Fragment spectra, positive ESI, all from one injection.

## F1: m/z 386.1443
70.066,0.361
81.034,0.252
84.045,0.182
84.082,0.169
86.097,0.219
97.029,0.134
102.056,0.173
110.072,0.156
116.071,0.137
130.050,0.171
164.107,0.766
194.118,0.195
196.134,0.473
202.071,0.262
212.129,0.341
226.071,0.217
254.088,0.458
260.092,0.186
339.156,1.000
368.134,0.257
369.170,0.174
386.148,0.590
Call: Low-mass fragments fit 164.107 C10H14NO+, 130.050 C5H8NO3+, 116.071 C5H10NO2+, 110.072 C5H8N3+, 102.056 C4H8NO2+, 97.029 C5H5O2+, 86.097 C5H12N+, 84.082 C5H10N+, 84.045 C4H6NO+, 81.034 C5H5O+, 70.066 C4H8N+. It comes off at 5.3 min.

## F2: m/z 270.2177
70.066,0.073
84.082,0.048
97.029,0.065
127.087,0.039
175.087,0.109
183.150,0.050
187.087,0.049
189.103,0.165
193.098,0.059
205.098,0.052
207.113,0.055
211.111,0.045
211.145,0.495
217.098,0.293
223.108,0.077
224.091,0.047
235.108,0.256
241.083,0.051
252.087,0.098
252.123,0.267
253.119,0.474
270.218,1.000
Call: Precursor loses C3H9N to 211.145. Low-mass fragments fit 127.087 C6H11N2O+, 97.029 C5H5O2+, 84.082 C5H10N+, 70.066 C4H8N+. It comes off at 5.3 min.

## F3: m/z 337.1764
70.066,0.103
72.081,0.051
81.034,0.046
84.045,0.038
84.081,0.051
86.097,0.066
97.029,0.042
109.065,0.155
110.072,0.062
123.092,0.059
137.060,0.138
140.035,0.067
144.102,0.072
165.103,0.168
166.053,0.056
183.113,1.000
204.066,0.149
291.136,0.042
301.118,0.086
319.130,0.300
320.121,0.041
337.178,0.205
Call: Low-mass fragments fit 165.103 C9H13N2O+, 144.102 C7H14NO2+, 140.035 C6H6NO3+, 123.092 C7H11N2+, 110.072 C5H8N3+, 109.065 C7H9O+, 86.097 C5H12N+, 84.081 C5H10N+, 72.081 C4H10N+, 70.066 C4H8N+. It comes off at 5.3 min.

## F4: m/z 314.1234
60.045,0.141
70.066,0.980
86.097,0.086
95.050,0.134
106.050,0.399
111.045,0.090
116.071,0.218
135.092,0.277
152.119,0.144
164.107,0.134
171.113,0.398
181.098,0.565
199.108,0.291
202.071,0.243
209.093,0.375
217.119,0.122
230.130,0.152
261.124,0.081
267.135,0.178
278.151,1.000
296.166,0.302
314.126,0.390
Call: Tentative composition C14H20NO7+. A better scan would help confirm this. Much of the strong signal is not assigned to this ion. It comes off at 5.3 min.

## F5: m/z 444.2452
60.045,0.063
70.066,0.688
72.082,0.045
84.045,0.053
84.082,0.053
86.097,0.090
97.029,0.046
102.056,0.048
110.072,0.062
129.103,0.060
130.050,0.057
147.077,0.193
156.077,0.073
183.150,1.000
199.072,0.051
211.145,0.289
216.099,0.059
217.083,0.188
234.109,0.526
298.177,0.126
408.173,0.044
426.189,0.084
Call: Ranked ion formulas (unconfirmed): C19H34N5O7+, score 0.18. Low-mass fragments fit 156.077 C6H10N3O2+, 147.077 C5H11N2O3+, 130.050 C5H8NO3+, 129.103 C6H13N2O+, 110.072 C5H8N3+, 86.097 C5H12N+, 84.082 C5H10N+, 84.045 C4H6NO+, 70.066 C4H8N+, 60.045 C2H6NO+. It comes off at 5.3 min.

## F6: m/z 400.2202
60.045,0.112 (C2H6NO+)
70.066,0.383 (C4H8N+)
72.082,0.084 (C4H10N+)
116.071,0.193 (C5H10NO2+)
128.071,0.225 (C6H10NO2+)
169.134,0.086 (C9H17N2O+)
171.113,0.099 (C8H15N2O2+)
181.098,0.195 (C9H13N2O2+)
193.082,0.071 (C6H13N2O5+)
197.129,0.239 (C10H17N2O2+)
198.132,0.235
199.108,0.087 (C9H15N2O3+)
203.103,0.209 (C8H15N2O4+)
204.099,0.113 (C7H14N3O4+)
205.102,0.082
251.103,0.535 (C12H15N2O4+)
268.130,0.155 (C12H18N3O4+)
269.114,1.000 (C12H17N2O5+)
353.134,0.070
383.148,0.128
383.212,0.172
384.198,0.098
Call: Tentative composition C17H30N5O6+. A better scan would help confirm this. Estimated probability 0.89. It comes off at 5.3 min.

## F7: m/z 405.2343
70.066,0.088 (C4H8N+)
72.082,0.143 (C4H10N+)
81.034,0.077 (C5H5O+)
86.097,0.621 (C5H12N+)
148.061,0.257 (C5H10NO4+)
164.107,0.272 (C10H14NO+)
194.118,0.093 (C11H16NO2+)
196.134,0.272 (C11H18NO2+)
202.072,0.158 (C8H12NO5+)
204.099,0.297 (C7H14N3O4+)
212.129,0.184 (C11H18NO3+)
226.071,0.153
230.139,0.414 (C11H20NO4+)
261.145,0.179 (C11H21N2O5+)
274.093,0.073 (C11H16NO7+)
319.162,0.427 (C12H23N4O6+ (loss of C5H10O))
321.146,0.083
339.156,1.000
351.156,0.084
369.167,0.212
387.181,0.241
405.229,0.126
Call: Tentative composition C17H33N4O7+. Another ion of the same compound would help confirm this. Estimated probability 0.66. It comes off at 5.3 min.

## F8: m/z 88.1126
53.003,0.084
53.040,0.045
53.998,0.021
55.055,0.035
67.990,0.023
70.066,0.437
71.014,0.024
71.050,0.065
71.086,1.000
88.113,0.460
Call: Precursor loses NH3 to 71.086. Low-mass fragments fit 71.086 C5H11+. It comes off at 5.3 min.

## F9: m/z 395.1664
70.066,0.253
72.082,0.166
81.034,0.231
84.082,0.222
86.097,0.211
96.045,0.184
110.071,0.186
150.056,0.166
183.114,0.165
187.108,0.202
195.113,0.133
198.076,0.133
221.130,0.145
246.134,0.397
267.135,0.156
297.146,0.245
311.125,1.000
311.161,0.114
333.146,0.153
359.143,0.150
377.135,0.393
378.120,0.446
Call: Low-mass fragments fit 96.045 C5H6NO+, 86.097 C5H12N+, 84.082 C5H10N+, 81.034 C5H5O+, 72.082 C4H10N+, 70.066 C4H8N+. It comes off at 5.3 min.

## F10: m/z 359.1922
70.066,1.000 (C4H8N+)
72.082,0.383 (C4H10N+)
81.034,0.256 (C5H5O+)
86.097,0.190 (C5H12N+)
97.029,0.208 (C5H5O2+)
108.045,0.218 (C6H6NO+)
110.071,0.172
116.071,0.538 (C5H10NO2+)
126.056,0.663 (C6H8NO2+)
127.040,0.169 (C6H7O3+)
130.087,0.207 (C6H12NO2+)
150.055,0.174 (C8H8NO2+)
155.082,0.410 (C7H11N2O2+)
156.065,0.238 (C7H10NO3+)
187.108,0.208 (C8H15N2O3+)
198.077,0.344 (C9H12NO4+)
203.103,0.929 (C8H15N2O4+)
256.130,0.196 (C11H18N3O4+)
260.125,0.301 (C10H18N3O5+ (loss of C5H9NO))
313.134,0.233
323.131,0.339
341.137,0.561
Call: Tentative composition C15H27N4O6+. Another ion of the same compound would help confirm this. Estimated probability 0.82. It comes off at 5.3 min.

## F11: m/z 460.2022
57.034,0.077 (C3H5O+)
69.034,0.111 (C4H5O+)
70.066,0.237
72.082,0.107
73.029,0.206 (C3H5O2+)
84.045,0.083
84.081,0.073
85.029,0.153 (C4H5O2+)
97.029,1.000 (C5H5O2+)
106.050,0.193
110.072,0.093
115.040,0.425 (C5H7O3+)
133.050,0.094 (C5H9O4+)
173.092,0.101
183.114,0.076
192.065,0.093
211.061,0.328 (C10H11O5+)
215.103,0.077
220.062,0.108 (C11H10NO4+)
229.072,0.192 (C10H13O6+)
328.133,0.112
442.176,0.201
Call: Tentative composition C17H34NO13+. Estimated probability 0.87. It comes off at 5.3 min.

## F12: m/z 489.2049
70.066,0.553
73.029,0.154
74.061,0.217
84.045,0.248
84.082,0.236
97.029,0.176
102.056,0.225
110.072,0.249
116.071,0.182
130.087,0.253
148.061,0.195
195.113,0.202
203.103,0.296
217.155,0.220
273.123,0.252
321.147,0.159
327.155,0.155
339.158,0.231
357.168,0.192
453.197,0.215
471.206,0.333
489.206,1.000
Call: Precursor loses C6H10O5 to 327.155. Low-mass fragments fit 148.061 C5H10NO4+, 130.087 C6H12NO2+, 116.071 C5H10NO2+, 110.072 C5H8N3+, 102.056 C4H8NO2+, 97.029 C5H5O2+, 84.082 C5H10N+, 84.045 C4H6NO+, 74.061 C3H8NO+, 73.029 C3H5O2+, 70.066 C4H8N+. It comes off at 5.3 min.

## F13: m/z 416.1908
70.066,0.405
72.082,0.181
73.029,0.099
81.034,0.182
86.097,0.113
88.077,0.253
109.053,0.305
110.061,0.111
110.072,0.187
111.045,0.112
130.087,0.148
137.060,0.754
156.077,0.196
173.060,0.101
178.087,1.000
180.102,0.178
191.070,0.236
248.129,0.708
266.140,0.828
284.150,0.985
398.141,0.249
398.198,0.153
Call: Precursor loses C5H8O4 to 284.150. Low-mass fragments fit 156.077 C6H10N3O2+, 130.087 C6H12NO2+, 111.045 C6H7O2+, 110.072 C5H8N3+, 110.061 C6H8NO+, 88.077 C4H10NO+, 86.097 C5H12N+, 81.034 C5H5O+, 73.029 C3H5O2+, 72.082 C4H10N+, 70.066 C4H8N+. It comes off at 5.3 min.

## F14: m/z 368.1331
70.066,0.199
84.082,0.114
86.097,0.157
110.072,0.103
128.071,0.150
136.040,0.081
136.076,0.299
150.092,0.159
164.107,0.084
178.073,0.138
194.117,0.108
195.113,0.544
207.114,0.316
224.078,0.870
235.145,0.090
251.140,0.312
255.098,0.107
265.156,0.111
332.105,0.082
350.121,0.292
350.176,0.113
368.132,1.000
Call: Low-mass fragments fit 150.092 C9H12NO+, 136.076 C8H10NO+, 128.071 C6H10NO2+, 110.072 C5H8N3+, 86.097 C5H12N+, 84.082 C5H10N+, 70.066 C4H8N+. It comes off at 5.3 min.

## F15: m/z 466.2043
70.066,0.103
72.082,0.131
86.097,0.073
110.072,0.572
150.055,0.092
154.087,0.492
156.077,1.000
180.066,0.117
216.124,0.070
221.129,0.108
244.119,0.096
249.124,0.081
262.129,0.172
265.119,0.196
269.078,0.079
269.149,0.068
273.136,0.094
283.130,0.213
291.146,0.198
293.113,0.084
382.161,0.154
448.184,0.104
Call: Low-mass fragments fit 156.077 C6H10N3O2+, 154.087 C8H12NO2+, 110.072 C5H8N3+, 86.097 C5H12N+, 72.082 C4H10N+, 70.066 C4H8N+. It comes off at 5.3 min.

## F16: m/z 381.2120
70.066,0.902 (C4H8N+)
72.082,0.238 (C4H10N+)
84.045,0.163 (C4H6NO+)
84.082,0.175 (C5H10N+)
86.097,0.369 (C5H12N+)
110.071,0.255 (C5H8N3+)
116.071,0.194 (C5H10NO2+)
141.103,0.623 (C7H13N2O+)
156.077,0.201 (C6H10N3O2+)
164.107,0.165 (C10H14NO+)
169.098,0.557 (C8H13N2O2+)
184.061,0.213 (C8H10NO4+)
207.113,0.428 (C11H15N2O2+)
213.124,0.656 (C10H17N2O3+)
230.138,0.181
237.087,0.288
259.136,0.193
275.134,0.168
297.146,1.000 (C14H21N2O5+ (loss of C4H8N2))
310.178,0.235 (C15H24N3O4+ (loss of C3H5NO))
345.165,0.363
363.121,0.293
Call: Tentative composition C18H29N4O5+. Estimated probability 0.56. It comes off at 5.3 min.

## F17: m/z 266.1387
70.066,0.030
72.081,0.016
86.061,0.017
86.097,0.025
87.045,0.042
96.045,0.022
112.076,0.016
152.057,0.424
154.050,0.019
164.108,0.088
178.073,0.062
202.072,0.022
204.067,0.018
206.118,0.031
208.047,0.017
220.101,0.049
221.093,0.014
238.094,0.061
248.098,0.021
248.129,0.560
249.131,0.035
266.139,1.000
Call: Precursor loses H2O to 248.129. Low-mass fragments fit 164.108 C10H14NO+, 87.045 C4H7O2+, 70.066 C4H8N+. It comes off at 5.3 min.

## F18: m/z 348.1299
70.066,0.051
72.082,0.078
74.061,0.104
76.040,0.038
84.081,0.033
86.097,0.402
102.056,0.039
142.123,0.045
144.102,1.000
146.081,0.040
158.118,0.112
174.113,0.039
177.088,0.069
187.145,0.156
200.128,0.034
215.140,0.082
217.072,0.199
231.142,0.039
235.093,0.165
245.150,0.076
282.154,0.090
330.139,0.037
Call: Ranked ion formulas (unconfirmed): C15H26NO4S2+, score 0.09. Low-mass fragments fit 158.118 C8H16NO2+, 144.102 C7H14NO2+, 86.097 C5H12N+, 74.061 C3H8NO+, 72.082 C4H10N+, 70.066 C4H8N+. It comes off at 5.3 min.

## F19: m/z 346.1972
70.066,0.059 (C4H8N+)
72.082,0.904 (C4H10N+)
81.034,0.046 (C5H5O+)
86.097,0.108 (C5H12N+)
97.029,0.032
130.050,0.053 (C5H8NO3+)
142.050,0.067 (C6H8NO3+)
148.061,0.172 (C5H10NO4+)
167.071,0.031
171.150,1.000 (C9H19N2O+)
184.098,0.033
192.066,0.036
199.145,0.183 (C10H19N2O2+)
214.108,0.052 (C10H16NO4+)
230.139,0.041 (C11H20NO4+)
238.072,0.091
247.129,0.172 (C10H19N2O5+ (loss of C5H9NO))
251.103,0.032
256.130,0.160 (C11H18N3O4+ (loss of C4H10O2))
281.151,0.079 (C14H21N2O4+ (loss of CH7NO2))
328.141,0.061
329.134,0.069
Call: [M+H]+ of C15H27N3O6; a weak lead is Val-Val-Glu, CC(C)C(N)C(=O)NC(C(=O)NC(CCC(=O)O)C(=O)O)C(C)C or something close to it. Estimated probability 0.51. It comes off at 5.3 min.
Chance of each structure for C15H27N3O6 [M+H]+: 23% Val-Val-Glu, CC(C)C(N)C(=O)NC(C(=O)NC(CCC(=O)O)C(=O)O)C(C)C; 77% none of these

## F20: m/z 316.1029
70.066,1.000 (C4H8N+)
86.097,0.154 (C5H12N+)
89.043,0.040
97.029,0.047 (C5H5O2+)
114.055,0.166 (C5H8NO2+)
130.050,0.160 (C5H8NO3+)
142.050,0.126 (C6H8NO3+)
162.092,0.137 (C10H12NO+)
165.111,0.040
183.150,1.000
191.082,0.041
192.066,0.050 (C10H10NO3+)
211.145,0.255
219.135,0.075
221.093,0.053
238.072,0.098 (C11H12NO5+ (loss of C2H6O3))
239.103,0.062
240.171,0.050
257.114,0.097
268.138,0.068
298.139,0.046
299.125,0.122
Call: Tentative composition C13H18NO8+. Another ion of the same compound would help confirm this. Estimated probability 0.75. It comes off at 5.3 min.

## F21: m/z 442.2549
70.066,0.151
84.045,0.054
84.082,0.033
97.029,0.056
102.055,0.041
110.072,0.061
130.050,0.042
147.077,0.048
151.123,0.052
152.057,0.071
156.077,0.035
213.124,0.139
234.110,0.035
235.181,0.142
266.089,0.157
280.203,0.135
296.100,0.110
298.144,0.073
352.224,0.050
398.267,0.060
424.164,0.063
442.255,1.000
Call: Precursor loses CO2 to 398.267, C6H10O5 to 280.203. Low-mass fragments fit 156.077 C6H10N3O2+, 151.123 C9H15N2+, 147.077 C5H11N2O3+, 130.050 C5H8NO3+, 110.072 C5H8N3+, 102.055 C4H8NO2+, 97.029 C5H5O2+, 84.082 C5H10N+, 84.045 C4H6NO+, 70.066 C4H8N+. It comes off at 5.3 min.

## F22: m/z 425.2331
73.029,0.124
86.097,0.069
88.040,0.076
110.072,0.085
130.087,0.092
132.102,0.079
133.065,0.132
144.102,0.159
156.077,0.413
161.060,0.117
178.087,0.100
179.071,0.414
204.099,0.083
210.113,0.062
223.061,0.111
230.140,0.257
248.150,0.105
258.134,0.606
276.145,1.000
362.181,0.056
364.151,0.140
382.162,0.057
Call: Low-mass fragments fit 156.077 C6H10N3O2+, 144.102 C7H14NO2+, 132.102 C6H14NO2+, 130.087 C6H12NO2+, 110.072 C5H8N3+, 88.040 C3H6NO2+, 86.097 C5H12N+, 73.029 C3H5O2+. It comes off at 5.3 min.

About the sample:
Source given for the study: cereal vinegar sediment (food)
Acquired on: Q Exactive HF-X
Extract: 80% methanol
Method: positive mode, HSS T3, Q Exactive HF-X
Material: cereal vinegar sediment
Data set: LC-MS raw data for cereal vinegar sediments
